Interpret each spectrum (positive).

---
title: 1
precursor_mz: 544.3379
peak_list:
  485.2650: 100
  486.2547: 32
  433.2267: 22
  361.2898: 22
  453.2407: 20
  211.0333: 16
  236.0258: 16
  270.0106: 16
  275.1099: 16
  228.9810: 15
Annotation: Tentative composition C26H52NNaO7P+. tR 6.2 min.

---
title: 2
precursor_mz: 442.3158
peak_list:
  186.0765: 100  # C8H12NO4+
  158.0838: 70
  156.0651: 23  # C7H10NO3+
  415.3365: 21
  142.0530: 18
  184.0580: 17
  174.0775: 14  # C7H12NO4+
  424.3069: 13  # C24H42NO5+ loss of H2O
  188.0894: 11
  187.0746: 11  # C12H11O2+
Annotation: Tentative composition C24H44NO6+. Estimated probability 0.63. tR 6.4 min.

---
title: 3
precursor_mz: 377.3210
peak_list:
  157.1011: 100  # C12H13+
  377.3176: 87  # precursor
  159.1161: 45  # C12H15+
  142.0767: 19  # C11H10+•
  149.1329: 18  # C11H17+
  158.1054: 13
  252.1913: 9
  160.1225: 8
  253.1862: 7
  237.1662: 7
Annotation: Tentative composition C28H41+. Estimated probability 0.75. tR 7.2 min.

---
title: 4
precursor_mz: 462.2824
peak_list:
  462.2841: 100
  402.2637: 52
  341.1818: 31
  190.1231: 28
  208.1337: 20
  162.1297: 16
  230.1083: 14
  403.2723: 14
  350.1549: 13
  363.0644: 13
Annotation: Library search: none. No confident formula. Precursor loses C2H4O2 to 402.2637. tR 7.0 min.

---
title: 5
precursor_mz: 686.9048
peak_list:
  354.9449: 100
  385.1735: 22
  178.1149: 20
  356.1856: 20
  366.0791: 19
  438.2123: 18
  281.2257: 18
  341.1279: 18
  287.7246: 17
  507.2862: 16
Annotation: Reads as inorganic or metal-containing ion. A better scan would help confirm this. Estimated probability 0.70. tR 6.8 min.

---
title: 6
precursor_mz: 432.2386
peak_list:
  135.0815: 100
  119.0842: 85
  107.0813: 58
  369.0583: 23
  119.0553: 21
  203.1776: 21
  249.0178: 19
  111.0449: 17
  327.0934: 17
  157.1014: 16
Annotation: Tentative composition C25H30N5O2+. tR 5.4 min.

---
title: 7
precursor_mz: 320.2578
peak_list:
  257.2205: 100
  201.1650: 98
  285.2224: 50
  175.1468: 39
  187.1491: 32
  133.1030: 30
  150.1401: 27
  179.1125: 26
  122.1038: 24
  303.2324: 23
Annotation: Composition C20H34NO2+; not identified further. tR 7.2 min.

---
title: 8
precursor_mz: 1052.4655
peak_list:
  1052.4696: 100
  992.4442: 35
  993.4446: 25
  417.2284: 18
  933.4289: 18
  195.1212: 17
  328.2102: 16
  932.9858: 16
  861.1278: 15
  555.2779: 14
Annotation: Tentative composition C48H75O25+. What was isolated is the M+1 isotope of that ion. tR 6.1 min.

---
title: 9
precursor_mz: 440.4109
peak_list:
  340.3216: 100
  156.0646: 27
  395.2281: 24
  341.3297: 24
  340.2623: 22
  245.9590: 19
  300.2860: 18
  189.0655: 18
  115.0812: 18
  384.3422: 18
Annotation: Composition C27H54NO3+; not identified further. A better scan would help confirm this. Some main peaks are unassigned, so the spectrum may be mixed. tR 6.8 min.

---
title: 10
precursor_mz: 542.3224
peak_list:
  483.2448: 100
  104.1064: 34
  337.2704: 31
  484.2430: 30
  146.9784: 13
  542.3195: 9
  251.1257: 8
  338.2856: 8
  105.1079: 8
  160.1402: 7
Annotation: Composition C28H49NO7P+; not identified further. tR 5.9 min.

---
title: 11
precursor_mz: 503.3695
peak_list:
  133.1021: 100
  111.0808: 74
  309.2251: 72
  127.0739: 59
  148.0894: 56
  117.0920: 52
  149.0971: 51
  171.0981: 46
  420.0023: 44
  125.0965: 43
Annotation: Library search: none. No confident formula. Low-mass fragments fit 149.0971 C10H13O+, 133.1021 C10H13+, 117.0920 C6H13O2+. tR 7.1 min.

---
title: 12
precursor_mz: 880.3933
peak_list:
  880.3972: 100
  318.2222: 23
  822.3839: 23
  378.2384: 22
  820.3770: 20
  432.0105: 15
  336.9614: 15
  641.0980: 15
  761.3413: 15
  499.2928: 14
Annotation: Tentative composition C40H63O21+. What was isolated is the M+1 isotope of that ion. Estimated probability 0.54. tR 5.9 min.

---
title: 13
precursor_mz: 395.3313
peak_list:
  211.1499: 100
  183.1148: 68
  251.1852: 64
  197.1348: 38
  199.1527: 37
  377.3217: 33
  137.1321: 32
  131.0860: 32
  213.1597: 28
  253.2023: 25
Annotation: Tentative composition C28H43O+. Some main peaks are unassigned, so the spectrum may be mixed. tR 7.2 min.

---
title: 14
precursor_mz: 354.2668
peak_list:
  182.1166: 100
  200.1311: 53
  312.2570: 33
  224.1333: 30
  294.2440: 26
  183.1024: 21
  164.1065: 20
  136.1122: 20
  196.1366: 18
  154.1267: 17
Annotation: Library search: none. No confident formula. Precursor loses C2H2O to 312.2570. Low-mass fragments fit 136.1122 C9H14N+. tR 6.1 min.

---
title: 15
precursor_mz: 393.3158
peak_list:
  375.3058: 100  # C28H39+ loss of H2O
  250.1702: 46  # C19H22+•
  249.1651: 30  # C19H21+
  376.3000: 26
  197.1352: 19
  225.1601: 15
  149.0306: 13
  251.1821: 13
  291.2099: 11  # C22H27+
  234.1425: 10
Annotation: Tentative composition C28H41O+. Estimated probability 0.58. tR 7.4 min.

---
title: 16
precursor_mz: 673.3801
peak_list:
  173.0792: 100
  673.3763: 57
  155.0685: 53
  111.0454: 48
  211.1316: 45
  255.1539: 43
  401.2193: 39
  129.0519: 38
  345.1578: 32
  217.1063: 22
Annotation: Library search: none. No confident formula. Low-mass fragments fit 111.0454 C6H7O2+. tR 6.6 min.

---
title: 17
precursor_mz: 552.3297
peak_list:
  116.0711: 100  # C5H10NO2+
  339.2916: 42  # C21H39O3+
  340.3027: 14  # C24H38N+
  253.1106: 12  # C16H15NO2+•
  343.0116: 11
  395.1651: 10
  189.1647: 10  # C14H21+
  256.1751: 10
  365.1433: 10
  207.0942: 10
Annotation: C26H51NO9P+; most likely C26H50NO9P as [M+H]+. No structure assigned. Class: Glycerophospholipids. Estimated probability 0.79. tR 6.3 min.
Possible structures for C26H50NO9P [M+H]+ (probability): CCCCCCCCC=CCCCCCCCC(=O)OC(CO)COP(=O)(O)OCCNC(=O)OCC (in silico), p=14% | none of these, p=86%

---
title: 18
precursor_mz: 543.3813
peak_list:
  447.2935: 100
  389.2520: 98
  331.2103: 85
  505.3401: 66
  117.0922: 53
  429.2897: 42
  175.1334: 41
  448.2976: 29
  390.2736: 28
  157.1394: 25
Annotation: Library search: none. No confident formula. Low-mass fragments fit 117.0922 C6H13O2+. tR 7.3 min.

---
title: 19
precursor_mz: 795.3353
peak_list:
  409.1504: 100
  409.1990: 74
  410.1616: 30  # C29H23NaO+•
  410.1277: 20
  410.1921: 18
  602.0264: 16
  148.0802: 14
  711.9180: 13
  209.7710: 12
  441.1389: 12
Annotation: [2M+Na]+ of C22H26O6; best candidate, uncertain: Cc1ccc(C2OC3COC(c4ccc(C)cc4)OC3C(C(O)CO)O2)cc1. This ion alone may not settle the call. Estimated probability 0.50. tR 5.0 min.

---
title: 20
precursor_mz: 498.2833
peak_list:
  313.2733: 100  # C19H37O3+
  314.2791: 26
  173.0174: 23
  155.0103: 22  # C3H8O5P+
  239.2379: 19  # C16H31O+
  280.2624: 11  # C18H34NO+
  326.2673: 10  # C19H36NO3+
  441.1297: 8
  168.0121: 6
  133.1013: 5  # C10H13+
Annotation: Probably LPS 16:0, C22H44NO9P, as [M+H]+. Estimated probability 0.71. tR 5.9 min.

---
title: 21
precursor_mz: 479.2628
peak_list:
  156.0552: 100
  318.1623: 73  # C17H27NaO2S+•
  479.2637: 47  # precursor
  157.0618: 47  # C9H10NaO+
  367.1376: 24  # C17H28NaO3S2+
  477.3226: 17
  319.1602: 16
  205.0239: 11
  317.1581: 9
  189.0508: 9
Annotation: Tentative composition C25H44NaO3S2+. Estimated probability 0.65. tR 6.8 min.

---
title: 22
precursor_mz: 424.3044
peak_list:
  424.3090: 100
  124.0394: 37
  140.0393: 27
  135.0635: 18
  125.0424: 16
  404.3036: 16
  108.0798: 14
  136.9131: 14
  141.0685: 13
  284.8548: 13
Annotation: Tentative composition C24H42NO5+. A better scan would help confirm this. tR 5.9 min.

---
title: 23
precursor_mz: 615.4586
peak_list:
  319.2285: 100  # C20H31O3+
  320.2373: 16  # C20H32O3+•
  353.2125: 14
  395.2197: 10
  351.1793: 9
  132.0429: 9
  346.0789: 9
  347.2404: 8  # C18H35O6+
  321.2385: 8
  476.9149: 7
Annotation: Tentative composition C36H64NaO6+. Estimated probability 0.60. tR 6.5 min.

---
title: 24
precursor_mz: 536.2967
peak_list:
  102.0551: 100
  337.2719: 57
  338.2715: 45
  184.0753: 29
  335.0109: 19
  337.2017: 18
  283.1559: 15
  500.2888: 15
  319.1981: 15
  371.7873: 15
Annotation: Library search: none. Ranked ion formulas (unconfirmed): C25H47NO9P+ 0.21. Low-mass fragments fit 102.0551 C4H8NO2+. tR 5.8 min.

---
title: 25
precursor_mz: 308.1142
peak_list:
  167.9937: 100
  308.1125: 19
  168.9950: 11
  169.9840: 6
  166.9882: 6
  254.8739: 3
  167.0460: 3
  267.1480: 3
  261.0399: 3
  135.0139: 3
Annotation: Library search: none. Ranked ion formulas (unconfirmed): C12H22NO6S+ 0.14. tR 7.4 min.

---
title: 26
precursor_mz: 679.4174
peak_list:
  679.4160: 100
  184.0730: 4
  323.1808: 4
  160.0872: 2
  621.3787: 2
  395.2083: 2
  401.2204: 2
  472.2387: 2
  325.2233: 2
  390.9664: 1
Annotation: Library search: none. Ranked ion formulas (unconfirmed): C36H59N2O10+ 0.08. tR 7.5 min.

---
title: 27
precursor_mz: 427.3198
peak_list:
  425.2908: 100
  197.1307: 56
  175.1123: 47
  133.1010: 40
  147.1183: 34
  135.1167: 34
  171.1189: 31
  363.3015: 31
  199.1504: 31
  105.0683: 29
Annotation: Tentative composition C28H43O3+. A better scan would help confirm this. Some main peaks are unassigned, so the spectrum may be mixed. tR 7.5 min.

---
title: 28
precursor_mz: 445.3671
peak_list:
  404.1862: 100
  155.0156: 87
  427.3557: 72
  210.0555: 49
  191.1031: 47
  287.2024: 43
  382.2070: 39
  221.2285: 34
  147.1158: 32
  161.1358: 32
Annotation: Tentative composition C29H49O3+. Some main peaks are unassigned, so the spectrum may be mixed. tR 6.6 min.

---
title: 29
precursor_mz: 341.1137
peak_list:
  259.0374: 100  # C13H11N2S2+ loss of C6H10
  132.0800: 55  # C9H10N+
  241.1966: 46
  260.0404: 23
  157.1006: 21  # C12H13+
  226.0524: 17
  124.0220: 16  # C6H6NS+
  204.1009: 14
  214.1660: 12
  165.9771: 12  # C7H4NS2+
Annotation: C19H21N2S2+; most likely C19H20N2S2 as [M+H]+. No structure assigned. A better scan would help confirm this. Estimated probability 0.91. tR 7.5 min.

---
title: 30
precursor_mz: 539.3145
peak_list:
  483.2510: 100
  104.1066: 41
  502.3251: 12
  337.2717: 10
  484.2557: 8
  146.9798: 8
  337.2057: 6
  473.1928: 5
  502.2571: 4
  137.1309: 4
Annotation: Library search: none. No confident formula. Precursor loses C4H8 to 483.2510. Low-mass fragments fit 104.1066 C5H14NO+. tR 5.9 min.

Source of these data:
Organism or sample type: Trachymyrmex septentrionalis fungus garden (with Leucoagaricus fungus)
Instrument: maXis
This injection: material: fungus garden; setting: Georgia (colony collection site); extract: dichloromethane-methanol 2:1; health: healthy; method: UPLC C18 reversed phase, maXis Q-TOF, ESI positive; latitude and longitude as deposited: 33.08 N, 81.77 W
Project: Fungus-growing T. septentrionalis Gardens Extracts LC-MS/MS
